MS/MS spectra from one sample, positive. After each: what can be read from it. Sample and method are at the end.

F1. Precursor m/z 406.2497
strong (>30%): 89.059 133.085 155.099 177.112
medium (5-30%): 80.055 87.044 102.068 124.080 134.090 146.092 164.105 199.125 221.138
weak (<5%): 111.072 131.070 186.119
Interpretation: Low-mass fragments fit 89.059 C4H9O2+, 87.044 C4H7O2+. No formula scored well. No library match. Elutes at 3.2 min.

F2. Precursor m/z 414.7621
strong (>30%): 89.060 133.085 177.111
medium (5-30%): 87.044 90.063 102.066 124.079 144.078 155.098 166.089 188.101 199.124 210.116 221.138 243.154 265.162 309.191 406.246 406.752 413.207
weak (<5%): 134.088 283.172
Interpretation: Low-mass fragments fit 89.060 C4H9O2+, 87.044 C4H7O2+. No formula scored well. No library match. Elutes at 3.2 min.

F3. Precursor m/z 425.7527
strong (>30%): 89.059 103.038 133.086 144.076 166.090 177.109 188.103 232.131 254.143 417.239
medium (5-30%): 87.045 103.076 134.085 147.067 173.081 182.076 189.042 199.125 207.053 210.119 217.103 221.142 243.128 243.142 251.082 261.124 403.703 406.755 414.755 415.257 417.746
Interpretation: Low-mass fragments fit 144.076 C5H10N3O2+, 133.086 C6H13O3+, 103.038 C4H7O3+, 89.059 C4H9O2+. No formula scored well. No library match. Elutes at 3.3 min.

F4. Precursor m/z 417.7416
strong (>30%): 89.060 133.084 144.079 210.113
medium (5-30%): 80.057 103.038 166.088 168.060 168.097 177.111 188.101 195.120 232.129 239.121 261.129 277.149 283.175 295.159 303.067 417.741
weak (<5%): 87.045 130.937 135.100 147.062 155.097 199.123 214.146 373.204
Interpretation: Low-mass fragments fit 103.038 C4H7O3+, 89.060 C4H9O2+. No formula scored well. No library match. Elutes at 3.3 min.

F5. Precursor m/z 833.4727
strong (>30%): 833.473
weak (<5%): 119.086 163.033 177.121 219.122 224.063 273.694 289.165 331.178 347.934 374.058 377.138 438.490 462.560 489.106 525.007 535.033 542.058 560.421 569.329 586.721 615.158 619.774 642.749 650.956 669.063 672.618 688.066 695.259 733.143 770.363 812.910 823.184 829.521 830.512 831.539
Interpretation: Best ion formula, uncertain: C36H74NaO19+. This ion alone may not settle the call. Elutes at 3.3 min.

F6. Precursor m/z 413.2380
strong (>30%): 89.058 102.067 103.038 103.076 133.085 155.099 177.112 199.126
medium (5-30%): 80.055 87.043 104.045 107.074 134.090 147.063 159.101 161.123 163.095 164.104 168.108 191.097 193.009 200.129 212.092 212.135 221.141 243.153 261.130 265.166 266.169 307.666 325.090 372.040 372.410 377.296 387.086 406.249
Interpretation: Likely magnesium adduct ion: MgC15H39N3O6S+. Elutes at 3.3 min.

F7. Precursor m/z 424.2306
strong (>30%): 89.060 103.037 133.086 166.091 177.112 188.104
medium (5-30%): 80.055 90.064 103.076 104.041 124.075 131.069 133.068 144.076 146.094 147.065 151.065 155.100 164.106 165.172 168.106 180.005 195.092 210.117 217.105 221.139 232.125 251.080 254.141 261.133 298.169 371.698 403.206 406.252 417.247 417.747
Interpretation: Likely magnesium adduct ion: MgC16H37N4O5Cl+. Elutes at 3.3 min.

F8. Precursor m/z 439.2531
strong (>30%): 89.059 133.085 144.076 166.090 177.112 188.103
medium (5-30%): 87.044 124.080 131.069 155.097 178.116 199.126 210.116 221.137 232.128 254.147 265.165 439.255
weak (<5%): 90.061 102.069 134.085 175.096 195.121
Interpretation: Low-mass fragments fit 89.059 C4H9O2+, 87.044 C4H7O2+. No formula scored well. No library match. Elutes at 3.3 min.

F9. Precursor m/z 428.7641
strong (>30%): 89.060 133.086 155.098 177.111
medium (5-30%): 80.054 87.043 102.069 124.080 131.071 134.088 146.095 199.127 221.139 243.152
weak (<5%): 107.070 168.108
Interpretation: Low-mass fragments fit 146.095 C10H12N+, 133.086 C6H13O3+, 89.060 C4H9O2+, 87.043 C4H7O2+. No formula scored well. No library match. Elutes at 3.3 min.

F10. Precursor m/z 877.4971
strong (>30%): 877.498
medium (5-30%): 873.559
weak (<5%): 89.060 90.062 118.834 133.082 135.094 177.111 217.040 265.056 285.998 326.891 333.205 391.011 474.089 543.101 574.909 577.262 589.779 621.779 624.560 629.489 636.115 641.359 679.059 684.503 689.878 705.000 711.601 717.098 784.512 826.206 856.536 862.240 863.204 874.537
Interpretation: Best ion formula, uncertain: C38H78NaO20+. This ion alone may not settle the call. Elutes at 3.3 min.

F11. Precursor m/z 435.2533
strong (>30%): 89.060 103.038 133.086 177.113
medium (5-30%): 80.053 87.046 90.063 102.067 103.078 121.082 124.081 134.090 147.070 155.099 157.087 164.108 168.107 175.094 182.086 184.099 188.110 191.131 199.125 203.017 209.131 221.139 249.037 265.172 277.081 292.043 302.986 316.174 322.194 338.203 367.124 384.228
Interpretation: Low-mass fragments fit 133.086 C6H13O3+, 103.038 C4H7O3+, 89.060 C4H9O2+. No formula scored well. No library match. Elutes at 3.3 min.

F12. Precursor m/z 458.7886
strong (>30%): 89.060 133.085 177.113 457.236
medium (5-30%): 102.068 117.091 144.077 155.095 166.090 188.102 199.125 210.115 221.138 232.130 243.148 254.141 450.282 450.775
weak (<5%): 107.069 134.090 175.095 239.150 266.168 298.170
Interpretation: Low-mass fragments fit 117.091 C6H13O2+, 89.060 C4H9O2+. No formula scored well. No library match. Elutes at 3.3 min.

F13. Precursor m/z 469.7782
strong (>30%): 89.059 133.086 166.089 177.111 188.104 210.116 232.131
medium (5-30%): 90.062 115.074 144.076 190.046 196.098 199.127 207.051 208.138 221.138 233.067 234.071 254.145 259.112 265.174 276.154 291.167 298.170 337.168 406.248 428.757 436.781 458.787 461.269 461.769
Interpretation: Low-mass fragments fit 144.076 C5H10N3O2+, 133.086 C6H13O3+, 89.059 C4H9O2+. No formula scored well. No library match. Elutes at 3.3 min.

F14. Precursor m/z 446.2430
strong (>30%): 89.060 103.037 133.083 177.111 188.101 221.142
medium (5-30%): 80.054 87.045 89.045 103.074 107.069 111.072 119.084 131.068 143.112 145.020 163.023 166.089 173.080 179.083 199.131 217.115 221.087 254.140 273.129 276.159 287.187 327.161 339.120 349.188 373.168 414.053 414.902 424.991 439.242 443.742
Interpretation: Low-mass fragments fit 107.069 C4H11O3+, 89.060 C4H9O2+. No formula scored well. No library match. Elutes at 3.3 min.

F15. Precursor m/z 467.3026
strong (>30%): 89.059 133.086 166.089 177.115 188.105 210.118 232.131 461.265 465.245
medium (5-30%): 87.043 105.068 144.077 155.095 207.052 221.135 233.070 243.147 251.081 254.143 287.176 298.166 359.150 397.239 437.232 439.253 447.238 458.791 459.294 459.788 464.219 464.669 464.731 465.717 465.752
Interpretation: Best ion formula, uncertain: C26H43O7+. A better scan would help confirm this. Some main peaks are unassigned, so the spectrum may be mixed. Elutes at 3.3 min.

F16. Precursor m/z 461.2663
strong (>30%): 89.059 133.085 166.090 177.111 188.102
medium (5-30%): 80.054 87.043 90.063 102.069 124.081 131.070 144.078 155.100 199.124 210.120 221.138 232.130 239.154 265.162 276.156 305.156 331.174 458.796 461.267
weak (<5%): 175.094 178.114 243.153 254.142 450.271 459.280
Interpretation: Low-mass fragments fit 131.070 C6H11O3+, 89.059 C4H9O2+, 87.043 C4H7O2+. No formula scored well. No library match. Elutes at 3.4 min.

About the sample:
Species: Homo sapiens
Instrument: maXis impact HD
Preparation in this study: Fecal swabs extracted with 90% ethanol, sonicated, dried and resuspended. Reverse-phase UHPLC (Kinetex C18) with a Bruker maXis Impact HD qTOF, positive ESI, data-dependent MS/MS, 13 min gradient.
Extract: 90% ethanol-water
Material: stool (fecal swab)
Method: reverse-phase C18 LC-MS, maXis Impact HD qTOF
Project: American Gut Phase 1 - Metabolomics
Repository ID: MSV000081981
